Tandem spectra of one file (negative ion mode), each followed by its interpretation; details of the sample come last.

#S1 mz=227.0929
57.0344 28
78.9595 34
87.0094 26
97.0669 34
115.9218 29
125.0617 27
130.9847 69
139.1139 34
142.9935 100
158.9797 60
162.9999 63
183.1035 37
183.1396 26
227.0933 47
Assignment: Tentative composition C11H15O5-. Another ion of the same compound would help confirm this. The spectrum may be mixed. Retention time: 5.0 min. CE 30.

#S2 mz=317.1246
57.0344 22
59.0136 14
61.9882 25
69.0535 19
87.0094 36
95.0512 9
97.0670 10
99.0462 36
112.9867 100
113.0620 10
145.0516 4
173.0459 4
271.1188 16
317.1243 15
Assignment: Tentative composition C14H21O8-. The call may need more than this one scan. Retention time: 5.1 min. CE 30.

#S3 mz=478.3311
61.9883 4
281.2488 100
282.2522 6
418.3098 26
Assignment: Tentative composition C24H49NO6P-. Likely class: Glycerophospholipids. (p = 0.84). Retention time: 5.1 min. CE 30.
Fragment ions: m/z 281.2488 C18H33O2-; m/z 418.3098 C22H45NO4P- (C2H4O2 lost)

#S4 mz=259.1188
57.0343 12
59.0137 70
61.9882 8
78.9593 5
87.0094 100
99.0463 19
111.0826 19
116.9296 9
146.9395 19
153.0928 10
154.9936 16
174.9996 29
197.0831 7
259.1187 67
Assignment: Tentative composition C12H19O6-. (p = 0.82) The spectrum may be mixed. Retention time: 5.1 min. CE 30.
Fragment ions: m/z 57.0343 C3H5O-; m/z 59.0137 C2H3O2-; m/z 87.0094 C3H3O3-; m/z 111.0826 C7H11O-; m/z 153.0928 C9H13O2-; m/z 197.0831 C10H13O4- (C2H6O2 lost); m/z 259.1187 C12H19O6- precursor

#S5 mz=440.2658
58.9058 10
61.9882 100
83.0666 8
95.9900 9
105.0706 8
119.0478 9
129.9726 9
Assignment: Small ions: 105.0706 C8H9-. Ranked ion formulas (unconfirmed): C23H38NO7-, score 0.66. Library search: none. Retention time: 5.1 min. CE 30.

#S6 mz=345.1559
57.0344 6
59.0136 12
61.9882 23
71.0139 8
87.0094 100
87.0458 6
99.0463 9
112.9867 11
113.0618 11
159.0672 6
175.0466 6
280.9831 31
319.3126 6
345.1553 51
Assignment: Tentative composition C16H25O8-. The call may need more than this one scan. (p = 0.64). Retention time: 5.1 min. CE 30.
Fragment ions: m/z 57.0344 C3H5O-; m/z 59.0136 C2H3O2-; m/z 71.0139 C3H3O2-; m/z 87.0094 C3H3O3-; m/z 87.0458 C4H7O2-; m/z 113.0618 C6H9O2-; m/z 159.0672 C7H11O4-; m/z 345.1553 C16H25O8- precursor

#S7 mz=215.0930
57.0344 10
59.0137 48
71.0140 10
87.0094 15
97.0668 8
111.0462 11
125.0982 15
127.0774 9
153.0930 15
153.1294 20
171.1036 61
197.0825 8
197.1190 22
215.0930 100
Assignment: Tentative composition C10H15O5-. (p = 0.84) The spectrum may be mixed. Retention time: 5.2 min. CE 30.
Fragment ions: m/z 57.0344 C3H5O-; m/z 59.0137 C2H3O2-; m/z 71.0140 C3H3O2-; m/z 87.0094 C3H3O3-; m/z 97.0668 C6H9O-; m/z 111.0462 C6H7O2-; m/z 125.0982 C8H13O- (C2H2O4 lost); m/z 127.0774 C7H11O2- (C3H4O3 lost); m/z 153.0930 C9H13O2- (CH2O3 lost); m/z 171.1036 C9H15O3- (CO2 lost); m/z 197.0825 C10H13O4- (H2O lost); m/z 215.0930 C10H15O5- precursor

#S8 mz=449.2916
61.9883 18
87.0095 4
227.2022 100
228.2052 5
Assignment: Tentative composition C26H41O6-. A better scan would help confirm this. (p = 0.73). Retention time: 5.3 min. CE 30.
Fragment ions: m/z 87.0095 C3H3O3-; m/z 227.2022 C14H27O2-

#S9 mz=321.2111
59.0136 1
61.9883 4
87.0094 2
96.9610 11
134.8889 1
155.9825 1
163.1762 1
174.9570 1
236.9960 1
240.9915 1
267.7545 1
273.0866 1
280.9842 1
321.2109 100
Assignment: Small ions: 87.0094 C3H3O3-, 59.0136 C2H3O2-. Formula: undetermined. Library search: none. Retention time: 5.3 min. CE 30.

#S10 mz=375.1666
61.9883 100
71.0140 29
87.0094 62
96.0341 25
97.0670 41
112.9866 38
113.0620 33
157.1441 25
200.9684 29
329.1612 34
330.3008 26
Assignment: Mass differences fit CH2O2 to 329.1612. Small ions: 87.0094 C3H3O3-, 71.0140 C3H3O2-. Formula: undetermined. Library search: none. Retention time: 5.3 min. CE 30.

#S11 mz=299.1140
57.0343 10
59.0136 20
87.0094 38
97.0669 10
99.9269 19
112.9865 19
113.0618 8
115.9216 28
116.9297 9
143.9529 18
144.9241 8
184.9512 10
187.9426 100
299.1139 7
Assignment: Tentative composition C14H19O7-. A better scan would help confirm this. The spectrum may be mixed. Retention time: 5.3 min. CE 30.

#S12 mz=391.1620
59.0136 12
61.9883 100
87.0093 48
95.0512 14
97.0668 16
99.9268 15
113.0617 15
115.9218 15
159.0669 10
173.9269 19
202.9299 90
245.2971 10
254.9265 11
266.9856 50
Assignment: Small ions: 87.0093 C3H3O3-, 59.0136 C2H3O2-. Formula: undetermined. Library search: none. Retention time: 5.3 min. CE 30.

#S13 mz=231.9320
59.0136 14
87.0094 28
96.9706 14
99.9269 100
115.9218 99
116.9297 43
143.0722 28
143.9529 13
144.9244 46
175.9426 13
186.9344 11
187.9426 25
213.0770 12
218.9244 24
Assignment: Reads as inorganic or metal-containing ion. (p = 0.80). Retention time: 5.4 min. CE 30.

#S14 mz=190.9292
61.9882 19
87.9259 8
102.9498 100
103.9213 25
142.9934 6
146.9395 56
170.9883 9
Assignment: Reads as inorganic or metal-containing ion. (p = 0.80). Retention time: 5.4 min. CE 30.

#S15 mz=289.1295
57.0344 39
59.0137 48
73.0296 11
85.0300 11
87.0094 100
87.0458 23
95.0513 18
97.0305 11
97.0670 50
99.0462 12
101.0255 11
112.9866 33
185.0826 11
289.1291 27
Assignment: Tentative composition C13H21O7-. (p = 0.72). Retention time: 5.4 min. CE 30.
Fragment ions: m/z 57.0344 C3H5O-; m/z 59.0137 C2H3O2-; m/z 73.0296 C3H5O2-; m/z 85.0300 C4H5O2-; m/z 87.0094 C3H3O3-; m/z 87.0458 C4H7O2-; m/z 95.0513 C6H7O-; m/z 97.0305 C5H5O2-; m/z 97.0670 C6H9O-; m/z 99.0462 C5H7O2-; m/z 185.0826 C9H13O4-; m/z 289.1291 C13H21O7- precursor

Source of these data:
Sample origin: Homo sapiens
Mass spectrometer: Thermo Q Exactive Orbitrap
Preparation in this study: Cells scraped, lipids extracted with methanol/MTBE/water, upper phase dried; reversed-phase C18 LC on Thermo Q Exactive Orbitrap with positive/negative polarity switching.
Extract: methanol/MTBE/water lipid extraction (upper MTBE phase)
Material: pancreatic cancer cells
Strain: MiaPaCa-2
Run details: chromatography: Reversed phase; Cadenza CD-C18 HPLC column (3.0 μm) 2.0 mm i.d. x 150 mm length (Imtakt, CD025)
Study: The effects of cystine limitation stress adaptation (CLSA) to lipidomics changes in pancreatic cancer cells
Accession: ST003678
